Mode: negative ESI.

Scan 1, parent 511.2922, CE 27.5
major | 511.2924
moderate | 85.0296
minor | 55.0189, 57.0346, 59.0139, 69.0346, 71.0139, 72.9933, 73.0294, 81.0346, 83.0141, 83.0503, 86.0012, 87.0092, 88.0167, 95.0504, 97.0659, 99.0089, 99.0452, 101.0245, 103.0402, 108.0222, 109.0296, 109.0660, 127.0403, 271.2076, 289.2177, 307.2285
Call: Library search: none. Ranked ion formulas (unconfirmed): C27H43O9- (100% of fragment height); C28H39N4O5- (100% of fragment height). Small ions: 127.0403 C6H7O3-, 109.0660 C7H9O-, 109.0296 C6H5O2-, 103.0402 C4H7O3-, 101.0245 C4H5O3-, 99.0452 C5H7O2-, 99.0089 C4H3O3-, 97.0659 C6H9O-, 95.0504 C6H7O-, 87.0092 C3H3O3-, 85.0296 C4H5O2-, 83.0503 C5H7O-, 83.0141 C4H3O2-, 81.0346 C5H5O-, 73.0294 C3H5O2-, 72.9933 C2HO3-, 71.0139 C3H3O2-, 69.0346 C4H5O-, 59.0139 C2H3O2-, 57.0346 C3H5O-, 55.0189 C3H3O-.

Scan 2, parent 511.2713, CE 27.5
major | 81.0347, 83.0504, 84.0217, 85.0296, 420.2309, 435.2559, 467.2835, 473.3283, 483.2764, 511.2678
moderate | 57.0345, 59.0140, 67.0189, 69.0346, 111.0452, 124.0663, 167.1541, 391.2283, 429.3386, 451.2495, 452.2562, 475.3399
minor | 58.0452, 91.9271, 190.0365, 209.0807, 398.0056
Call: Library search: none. Formula: undetermined. Mass differences fit CO to 483.2764. Small ions: 111.0452 C6H7O2-, 85.0296 C4H5O2-, 83.0504 C5H7O-, 81.0347 C5H5O-, 69.0346 C4H5O-, 67.0189 C4H3O-, 59.0140 C2H3O2-, 57.0345 C3H5O-.

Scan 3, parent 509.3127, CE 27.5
major | 509.3129 [precursor]
moderate | 59.0139 [C2H3O2-], 71.0138 [C3H3O2-], 81.0347 [C5H5O-], 85.0296 [C4H5O2-], 109.0297 [C6H5O2-], 127.0403 [C6H7O3-], 349.2387 [C21H33O4- (loss of C7H12O4)]
minor | 55.0189 [C3H3O-], 58.0060, 69.0346 [C4H5O-], 72.9932 [C2HO3-], 73.0294 [C3H5O2-], 83.0141 [C4H3O2-], 83.0505 [C5H7O-], 88.0169, 99.0089 [C4H3O3-], 99.0454 [C5H7O2-], 101.0246 [C4H5O3-], 101.0609 [C5H9O2-], 103.0402 [C4H7O3-], 108.0222, 126.0326, 145.0509 [C6H9O4-], 271.2058, 291.2337 [C19H31O2-], 319.2299, 331.2281 [C21H31O3- (loss of C7H14O5)]
Call: Ion formula probably C28H45O8-. Confidence 0.80.

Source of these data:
Species named by the depositors: Crataegus pinnatifida
Instrument: Q Exactive
Study: Reference metabolome of Crataegus pinnatifida, several tissues, redundant spectra removed
